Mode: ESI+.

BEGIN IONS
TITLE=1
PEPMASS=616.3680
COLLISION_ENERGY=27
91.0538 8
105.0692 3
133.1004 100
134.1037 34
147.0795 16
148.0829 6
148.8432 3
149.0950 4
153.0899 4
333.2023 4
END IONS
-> Small ions: 133.1004 C10H13+, 91.0538 C7H7+. No formula scored well. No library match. Retention time: 9.3 min.

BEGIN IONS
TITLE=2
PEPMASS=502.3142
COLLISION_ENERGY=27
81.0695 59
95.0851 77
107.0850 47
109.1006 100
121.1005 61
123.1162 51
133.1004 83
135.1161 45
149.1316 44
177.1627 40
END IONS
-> Ion formula probably C29H44NO6+. This ion alone may not settle the call. The spectrum may be mixed. Retention time: 9.3 min.
Fragment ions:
  177.1627: C13H21+
  149.1316: C11H17+
  135.1161: C10H15+
  133.1004: C10H13+
  123.1162: C9H15+
  121.1005: C9H13+
  109.1006: C8H13+
  107.0850: C8H11+
  95.0851: C7H11+
  81.0695: C6H9+

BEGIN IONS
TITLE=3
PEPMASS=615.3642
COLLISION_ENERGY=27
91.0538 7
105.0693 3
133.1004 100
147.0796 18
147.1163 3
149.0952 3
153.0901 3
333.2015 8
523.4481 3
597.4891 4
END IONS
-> Ion formula probably C30H57NaO9P+. The call may need more than this one scan. The spectrum may be mixed. Retention time: 9.4 min.
Fragment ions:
  147.0796: C10H11O+
  133.1004: C10H13+
  91.0538: C7H7+

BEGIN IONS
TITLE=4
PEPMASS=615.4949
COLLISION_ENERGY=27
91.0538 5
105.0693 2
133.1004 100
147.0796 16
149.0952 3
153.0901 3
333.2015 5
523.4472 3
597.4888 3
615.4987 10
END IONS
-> Ion formula probably C39H67O5+. The spectrum may be mixed. Retention time: 9.5 min.
Fragment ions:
  615.4987: precursor
  333.2015: C20H29O4+
  147.0796: C10H11O+
  133.1004: C10H13+
  91.0538: C7H7+

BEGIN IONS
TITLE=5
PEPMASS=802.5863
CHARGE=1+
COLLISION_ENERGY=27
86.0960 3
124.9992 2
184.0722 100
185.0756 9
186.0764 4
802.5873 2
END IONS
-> Ion formula probably C44H83NO9P+. What was isolated is the M+2 isotope of that ion. Retention time: 9.4 min.

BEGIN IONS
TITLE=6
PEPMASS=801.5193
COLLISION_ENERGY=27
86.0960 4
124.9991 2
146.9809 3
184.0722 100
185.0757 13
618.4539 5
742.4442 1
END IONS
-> Tentatively the lipid PC 38:9 (C46H74NO8P, [M+H]+). What was isolated is the M+1 isotope of that ion. The spectrum may be mixed. Retention time: 9.3 min.

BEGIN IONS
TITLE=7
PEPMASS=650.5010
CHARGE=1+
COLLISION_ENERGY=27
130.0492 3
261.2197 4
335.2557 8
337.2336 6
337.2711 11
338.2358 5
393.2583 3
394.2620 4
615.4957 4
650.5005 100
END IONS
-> Ion formula probably C37H70NaO7+. What was isolated is the M+1 isotope of that ion. Retention time: 9.4 min.

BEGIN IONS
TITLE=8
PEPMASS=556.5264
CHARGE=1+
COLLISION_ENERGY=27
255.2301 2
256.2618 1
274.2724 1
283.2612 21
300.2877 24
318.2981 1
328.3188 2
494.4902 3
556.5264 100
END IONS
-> Ion formula probably C34H70NO4+. Likely class: Fatty Acyls. Retention time: 9.4 min.
Fragment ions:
  556.5264: precursor
  494.4902: C32H64NO2+ loss of C2H6O2
  328.3188: C20H42NO2+
  300.2877: C18H38NO2+
  283.2612: C18H35O2+
  256.2618: C16H34NO+
  255.2301: C16H31O2+

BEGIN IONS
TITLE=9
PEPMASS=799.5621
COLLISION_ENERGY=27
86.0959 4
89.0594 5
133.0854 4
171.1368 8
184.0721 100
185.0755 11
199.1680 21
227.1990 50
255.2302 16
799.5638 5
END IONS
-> Ion formula probably C43H80N2O9P+. This ion alone may not settle the call. Retention time: 9.5 min.
Fragment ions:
  799.5638: precursor
  255.2302: C16H31O2+
  227.1990: C14H27O2+
  199.1680: C12H23O2+
  184.0721: C5H15NO4P+
  171.1368: C10H19O2+

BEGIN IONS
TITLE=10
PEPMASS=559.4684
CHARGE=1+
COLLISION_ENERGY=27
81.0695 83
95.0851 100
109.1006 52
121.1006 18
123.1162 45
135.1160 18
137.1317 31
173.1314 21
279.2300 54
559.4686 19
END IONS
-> Ion formula probably C36H63O4+. Retention time: 9.4 min.
Fragment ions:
  559.4686: precursor
  279.2300: C18H31O2+
  173.1314: C13H17+
  137.1317: C10H17+
  135.1160: C10H15+
  123.1162: C9H15+
  121.1006: C9H13+
  109.1006: C8H13+
  95.0851: C7H11+
  81.0695: C6H9+

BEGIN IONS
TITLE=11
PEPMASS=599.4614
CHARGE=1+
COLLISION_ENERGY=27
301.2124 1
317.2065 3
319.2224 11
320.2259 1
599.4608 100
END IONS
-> Ion formula probably C36H64NaO5+. This ion alone may not settle the call. Retention time: 9.5 min.
Fragment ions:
  599.4608: precursor
  317.2065: C18H30NaO3+

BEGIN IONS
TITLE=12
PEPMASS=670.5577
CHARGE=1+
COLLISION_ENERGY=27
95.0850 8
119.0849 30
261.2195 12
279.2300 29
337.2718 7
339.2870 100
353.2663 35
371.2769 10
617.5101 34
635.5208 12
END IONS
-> Ion formula probably C39H76NO7+. Retention time: 9.4 min.
Fragment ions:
  635.5208: C39H71O6+ loss of H2O + NH3
  617.5101: C39H69O5+ loss of 2 H2O + NH3
  371.2769: C21H39O5+
  353.2663: C21H37O4+
  339.2870: C21H39O3+
  337.2718: C21H37O3+
  279.2300: C18H31O2+
  261.2195: C18H29O+
  119.0849: C9H11+
  95.0850: C7H11+

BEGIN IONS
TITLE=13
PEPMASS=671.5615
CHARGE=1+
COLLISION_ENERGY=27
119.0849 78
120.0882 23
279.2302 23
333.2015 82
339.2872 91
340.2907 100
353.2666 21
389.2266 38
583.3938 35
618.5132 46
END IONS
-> Ion formula probably C39H76NO7+. What was isolated is the M+1 isotope of that ion. The spectrum may be mixed. Retention time: 9.3 min.

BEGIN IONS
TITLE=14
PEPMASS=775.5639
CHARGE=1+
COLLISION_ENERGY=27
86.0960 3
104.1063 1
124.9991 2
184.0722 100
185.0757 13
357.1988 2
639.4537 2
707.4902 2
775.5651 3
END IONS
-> Likely the lipid PC 34:2;O (C42H80NO9P, [M+H]+). What was isolated is the M+1 isotope of that ion. Retention time: 9.3 min.

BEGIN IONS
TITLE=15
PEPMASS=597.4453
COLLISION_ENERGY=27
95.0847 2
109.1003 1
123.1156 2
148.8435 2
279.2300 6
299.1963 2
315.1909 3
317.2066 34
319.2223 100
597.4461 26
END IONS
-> C36H62NaO5+; most likely C36H62O5 as [M+Na]+. No structure assigned. This ion alone may not settle the call. Retention time: 9.4 min.

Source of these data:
Source: Helicoverpa armigera
Instrument: Thermo Fusion Tribrid Orbitrap
This injection: medium: artificial diet; material: whole larvae; time: mid response (12-24 h); method: positive mode; treatment: artificial diet with rCanPI-7 protease inhibitor; chromatography: Reversed phase; ACQUITY UPLC HSS T3 (100 x 2.1mm,1.8um)
Study: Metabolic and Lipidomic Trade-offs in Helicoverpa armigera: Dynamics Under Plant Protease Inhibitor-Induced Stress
